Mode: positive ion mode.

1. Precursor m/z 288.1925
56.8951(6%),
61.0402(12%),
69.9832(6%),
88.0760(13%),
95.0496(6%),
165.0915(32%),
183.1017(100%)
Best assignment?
Fragments with one fitting formula: 165.0915 C10H13O2+, 95.0496 C6H7O+, 88.0760 C4H10NO+. Tentative formulas, best first: C13H26N3O4+, score 0.10. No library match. It comes off at 1.5 min.

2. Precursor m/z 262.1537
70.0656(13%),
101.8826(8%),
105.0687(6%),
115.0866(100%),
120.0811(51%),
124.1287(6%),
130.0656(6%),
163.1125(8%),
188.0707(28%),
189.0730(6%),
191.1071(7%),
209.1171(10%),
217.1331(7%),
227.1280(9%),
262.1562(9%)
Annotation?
Fragments with one fitting formula: 130.0656 C9H8N+, 120.0811 C8H10N+, 115.0866 C5H11N2O+, 70.0656 C4H8N+. No confident formula. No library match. It comes off at 1.5 min.

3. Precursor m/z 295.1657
91.0542(7%) "C7H7+",
135.0442(7%) "C8H7O2+",
136.0759(100%) "C8H10NO+",
164.2018(5%),
209.1171(5%) "C12H17O3+ (loss of C3H6N2O)",
277.1212(7%),
295.1650(28%) "precursor"
What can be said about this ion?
C15H23N2O4+; most likely C15H22N2O4 as [M+H]+. No structure assigned. Confidence 0.92. It comes off at 1.8 min.
Structure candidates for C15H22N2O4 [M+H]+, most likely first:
- H-Tyr-Leu-OH, CC(C)CC(NC(=O)C(N)Cc1ccc(O)cc1)C(=O)O: 0.06
- H-Tyr-Ile-OH, CCC(C)C(NC(=O)C(N)Cc1ccc(O)cc1)C(=O)O: 0.04
- something else: 0.90

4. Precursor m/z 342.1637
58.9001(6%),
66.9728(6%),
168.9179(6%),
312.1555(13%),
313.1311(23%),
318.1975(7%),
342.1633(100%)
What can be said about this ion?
Composition C13H25N3NaO6+; not identified further. Another ion of the same compound would help confirm this. It comes off at 1.9 min.

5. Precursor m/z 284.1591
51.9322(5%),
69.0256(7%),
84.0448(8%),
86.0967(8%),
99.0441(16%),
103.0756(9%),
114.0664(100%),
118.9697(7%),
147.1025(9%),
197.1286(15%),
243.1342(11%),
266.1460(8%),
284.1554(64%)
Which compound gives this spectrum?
Fragments with one fitting formula: 114.0664 C4H8N3O+, 103.0756 C5H11O2+, 99.0441 C5H7O2+, 86.0967 C5H12N+, 84.0448 C4H6NO+. No confident formula. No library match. It comes off at 2.1 min.

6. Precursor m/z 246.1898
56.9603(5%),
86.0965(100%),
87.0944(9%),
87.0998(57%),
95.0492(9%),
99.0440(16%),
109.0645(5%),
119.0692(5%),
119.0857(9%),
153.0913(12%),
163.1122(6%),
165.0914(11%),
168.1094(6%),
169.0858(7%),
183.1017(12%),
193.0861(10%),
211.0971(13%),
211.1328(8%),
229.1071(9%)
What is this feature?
Fragments with one fitting formula: 86.0965 C5H12N+. No confident formula. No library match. It comes off at 2.2 min.

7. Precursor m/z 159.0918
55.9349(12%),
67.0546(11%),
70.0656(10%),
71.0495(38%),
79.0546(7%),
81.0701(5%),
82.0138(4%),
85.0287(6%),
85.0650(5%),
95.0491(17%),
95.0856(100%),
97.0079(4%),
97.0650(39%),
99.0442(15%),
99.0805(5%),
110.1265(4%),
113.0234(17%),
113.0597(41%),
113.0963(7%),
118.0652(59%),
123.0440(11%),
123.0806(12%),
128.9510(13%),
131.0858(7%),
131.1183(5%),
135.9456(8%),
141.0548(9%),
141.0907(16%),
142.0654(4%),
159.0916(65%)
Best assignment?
Best ion formula, uncertain: C10H11N2+. It comes off at 2.4 min.

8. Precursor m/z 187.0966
55.0549(7%) "C4H7+",
57.0341(26%) "C3H5O+",
67.0546(17%) "C5H7+",
69.0337(5%) "C4H5O+",
71.0493(38%) "C4H7O+",
72.0810(11%),
79.0545(21%) "C6H7+",
81.0700(45%) "C6H9+",
83.0494(8%) "C5H7O+",
83.0857(10%) "C6H11+",
85.0649(15%) "C5H9O+",
91.8914(7%),
95.0493(18%) "C6H7O+ (loss of C3H8O3)",
95.0858(48%) "C7H11+ (loss of C2H4O4)",
97.0650(14%) "C6H9O+ (loss of C3H6O3)",
99.0439(6%) "C5H7O2+ (loss of C4H8O2)",
99.0806(29%) "C6H11O+ (loss of C3H4O3)",
105.0698(17%) "C8H9+ (loss of CH6O4)",
107.0853(33%) "C8H11+ (loss of CH4O4)",
109.0649(25%) "C7H9O+ (loss of C2H6O3)",
109.1011(8%) "C8H13+ (loss of CH2O4)",
111.0806(21%) "C7H11O+ (loss of C2H4O3)",
113.0597(40%) "C6H9O2+ (loss of C3H6O2)",
123.0443(33%) "C7H7O2+ (loss of C2H8O2)",
123.0804(100%) "C8H11O+ (loss of CH2O2 + H2O)",
125.0965(13%) "C8H13O+ (loss of CH2O3)",
127.0753(17%) "C7H11O2+ (loss of C2H4O2)",
127.1116(27%),
141.0547(11%) "C7H9O3+ (loss of C2H6O)",
141.0912(65%) "C8H13O2+ (loss of CH2O2)",
151.0754(19%) "C9H11O2+ (loss of 2 H2O)",
159.0664(7%),
159.0806(15%),
169.0856(16%) "C9H13O3+ (loss of H2O)",
172.0522(8%),
187.0964(14%) "precursor"
What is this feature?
C9H15O4+; most likely C9H14O4 as [M+H]+. No structure assigned. Confidence 0.89. It comes off at 2.4 min.

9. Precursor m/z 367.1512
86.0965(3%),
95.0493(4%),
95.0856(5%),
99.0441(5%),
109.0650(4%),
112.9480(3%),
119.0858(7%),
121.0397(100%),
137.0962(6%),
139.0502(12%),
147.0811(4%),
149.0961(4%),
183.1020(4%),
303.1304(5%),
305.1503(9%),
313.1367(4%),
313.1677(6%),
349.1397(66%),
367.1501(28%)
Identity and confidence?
Neutral losses: H2O to 349.1397. Fragments with one fitting formula: 139.0502 C6H7N2O2+, 137.0962 C9H13O+, 119.0858 C9H11+, 99.0441 C5H7O2+, 95.0856 C7H11+. Tentative formulas, best first: C17H23N2O7+, score 0.33. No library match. It comes off at 2.5 min.

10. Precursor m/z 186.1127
69.0705(4%),
71.0496(12%) "C4H7O+",
72.0528(7%),
81.0700(7%) "C6H9+",
82.0734(9%),
85.0287(17%) "C4H5O2+",
85.0651(5%) "C5H9O+",
86.0679(4%),
86.0966(100%) "C5H12N+",
91.8921(4%),
94.0733(4%),
95.0855(5%) "C7H11+ (loss of C2H5NO3)",
96.0521(3%),
96.0888(6%),
107.0855(4%),
108.0894(5%),
109.0647(4%),
110.0684(4%),
114.0553(10%) "C5H8NO2+ (loss of C4H8O)",
121.1011(7%),
122.1046(48%),
124.1203(11%),
126.0631(5%),
126.0995(4%),
140.1063(16%) "C8H14NO+ (loss of CH2O2)",
140.1164(16%),
150.0994(8%),
158.1180(26%) "C8H16NO2+ (loss of CO)",
168.0751(3%),
168.1104(12%),
186.1114(5%) "precursor"
Annotation?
C9H16NO3+; most likely C9H15NO3 as [M+H]+. No structure assigned. Confidence 0.82. It comes off at 2.5 min.

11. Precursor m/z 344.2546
72.0811(26%) "C4H10N+",
85.0290(4%),
86.0966(100%) "C5H12N+",
91.8917(7%),
95.0859(3%),
99.0444(4%) "C5H7O2+",
123.0447(5%) "C7H7O2+",
132.1027(4%) "C6H14NO2+",
137.0600(4%),
181.0504(10%) "C9H9O4+",
182.0536(13%),
185.1651(53%) "C10H21N2O+",
193.0508(8%),
199.1807(39%) "C11H23N2O+",
213.1603(15%) "C11H21N2O2+",
227.1769(9%),
231.1711(4%),
305.8234(4%)
Identity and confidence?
[M+H]+ of C17H33N3O4; a weak lead is Val-Leu-Ile, CCC(C)C(NC(=O)C(CC(C)C)NC(=O)C(N)C(C)C)C(=O)O or something close to it. Likely class: Polypeptides. Confidence 0.51. It comes off at 2.6 min.
Structure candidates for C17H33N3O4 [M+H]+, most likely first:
- Val-Ile-Ile, CCC(C)C(NC(=O)C(NC(=O)C(N)C(C)C)C(C)CC)C(=O)O: 0.06
- Val-Ile-Leu, CCC(C)C(NC(=O)C(N)C(C)C)C(=O)NC(CC(C)C)C(=O)O: 0.04
- Val-Leu-Ile, CCC(C)C(NC(=O)C(CC(C)C)NC(=O)C(N)C(C)C)C(=O)O: 0.03
- something else: 0.87

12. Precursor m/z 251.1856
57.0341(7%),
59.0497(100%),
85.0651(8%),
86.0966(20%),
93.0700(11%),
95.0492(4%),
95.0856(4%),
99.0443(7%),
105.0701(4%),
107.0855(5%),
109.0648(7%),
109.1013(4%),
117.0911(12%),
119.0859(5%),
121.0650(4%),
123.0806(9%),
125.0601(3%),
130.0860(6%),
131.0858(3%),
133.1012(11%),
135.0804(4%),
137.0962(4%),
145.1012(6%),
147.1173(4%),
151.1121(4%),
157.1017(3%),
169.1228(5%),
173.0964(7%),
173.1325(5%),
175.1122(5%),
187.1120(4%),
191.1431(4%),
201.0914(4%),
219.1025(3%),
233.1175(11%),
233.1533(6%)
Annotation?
Fragments with one fitting formula: 117.0911 C6H13O2+, 86.0966 C5H12N+, 59.0497 C3H7O+. No confident formula. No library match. It comes off at 2.7 min.

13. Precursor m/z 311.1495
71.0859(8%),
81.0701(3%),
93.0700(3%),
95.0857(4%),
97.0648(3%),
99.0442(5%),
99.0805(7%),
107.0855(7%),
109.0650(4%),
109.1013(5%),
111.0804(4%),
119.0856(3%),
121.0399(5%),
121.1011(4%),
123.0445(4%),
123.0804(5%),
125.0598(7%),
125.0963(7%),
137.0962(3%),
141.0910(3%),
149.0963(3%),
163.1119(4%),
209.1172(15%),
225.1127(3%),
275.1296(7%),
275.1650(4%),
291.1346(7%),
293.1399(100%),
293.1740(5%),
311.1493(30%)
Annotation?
Neutral losses: H2O to 293.1399. Fragments with one fitting formula: 125.0963 C8H13O+, 125.0598 C7H9O2+, 123.0804 C8H11O+, 107.0855 C8H11+, 99.0805 C6H11O+, 71.0859 C5H11+. No confident formula. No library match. It comes off at 3.1 min.

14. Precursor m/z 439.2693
55.0548(23%) "C4H7+",
67.0546(41%) "C5H7+",
69.0339(7%) "C4H5O+",
69.0702(17%) "C5H9+",
79.0546(23%) "C6H7+",
81.0702(63%) "C6H9+",
83.0493(9%) "C5H7O+",
83.0858(38%) "C6H11+",
91.0546(14%) "C7H7+",
93.0701(45%) "C7H9+",
95.0857(19%) "C7H11+",
97.0652(7%) "C6H9O+",
97.1012(94%) "C7H13+",
107.0855(52%) "C8H11+",
109.1008(9%) "C8H13+",
111.0805(14%) "C7H11O+",
117.0703(6%) "C9H9+",
119.0859(8%) "C9H11+",
121.1014(21%) "C9H13+",
125.0962(100%) "C8H13O+",
131.0858(12%) "C10H11+",
133.1016(14%) "C10H13+",
135.0800(11%) "C9H11O+",
135.1165(15%) "C10H15+",
143.1066(9%) "C8H15O2+",
147.1178(8%) "C11H15+",
149.1325(34%) "C11H17+",
153.0914(9%) "C9H13O2+",
159.1172(10%) "C12H15+",
171.1017(10%) "C9H15O3+",
177.1280(7%) "C12H17O+",
189.1127(42%) "C9H17O4+",
189.1272(7%) "C13H17O+",
203.0029(7%),
227.1266(39%),
439.2695(41%) "precursor"
Best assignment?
Best ion formula, uncertain: C24H39O7+. Confidence 0.74. It comes off at 4.4 min.

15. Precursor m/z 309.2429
67.0547(12%) "C5H7+",
69.0703(11%) "C5H9+",
71.0859(52%) "C5H11+",
79.0545(18%) "C6H7+",
81.0701(26%) "C6H9+",
83.0493(6%) "C5H7O+",
83.0858(10%) "C6H11+",
91.0545(8%) "C7H7+",
91.8903(6%),
93.0701(33%) "C7H9+",
95.0858(25%) "C7H11+",
97.0651(7%) "C6H9O+",
97.1015(5%) "C7H13+",
99.0805(38%) "C6H11O+",
105.0700(11%) "C8H9+",
107.0494(5%) "C7H7O+",
107.0855(31%) "C8H11+",
109.1014(11%) "C8H13+",
111.0803(5%) "C7H11O+",
113.0965(6%) "C7H13O+",
119.0858(14%) "C9H11+",
121.1013(31%) "C9H13+",
123.0803(6%) "C8H11O+",
133.1016(13%) "C10H13+",
135.1169(43%) "C10H15+",
137.0968(7%) "C9H13O+",
145.1015(5%) "C11H13+",
147.1170(7%) "C11H15+",
149.1329(10%) "C11H17+",
151.1112(16%) "C10H15O+",
153.1273(5%) "C10H17O+",
161.1326(8%) "C12H17+",
163.1120(7%) "C11H15O+",
167.1076(5%) "C10H15O2+",
179.1432(100%) "C12H19O+",
277.2166(35%) "C18H29O2+ (loss of CH4O)"
Annotation?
A weak lead: FA 18:3;O methyl ester, C19H32O3, [M+H]+. Confidence 0.64. It comes off at 6.2 min.

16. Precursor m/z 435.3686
52.0833(4%),
57.0704(24%) "C4H9+",
71.0858(31%) "C5H11+",
85.1015(16%) "C6H13+",
89.0599(100%),
111.0655(5%),
133.0858(31%),
139.8501(5%),
165.8191(5%),
173.9828(5%),
313.2646(16%),
352.0428(6%),
366.7101(5%)
Annotation?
[M+H]+ of C24H50O6; a weak lead is CCCCCCCCCCCCCCOCCOCCOCCOCCOCCO or something close to it. Confidence 0.52. It comes off at 6.5 min.
Structure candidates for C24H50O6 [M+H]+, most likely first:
- CCCCCCCCCCCCCCOCCOCCOCCOCCOCCO: 0.38
- something else: 0.62

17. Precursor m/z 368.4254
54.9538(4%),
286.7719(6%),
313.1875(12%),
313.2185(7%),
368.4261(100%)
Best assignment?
Best ion formula, uncertain: C25H54N+. It comes off at 7.1 min.

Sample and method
Sample origin: Homo sapiens
Mass spectrometer: Q Exactive
Study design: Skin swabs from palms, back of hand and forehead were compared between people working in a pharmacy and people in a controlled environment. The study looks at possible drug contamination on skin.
Material: skin swab
Study: Pharm vs Control Skin study
Tags: Skin, Metabolomics, Drugs
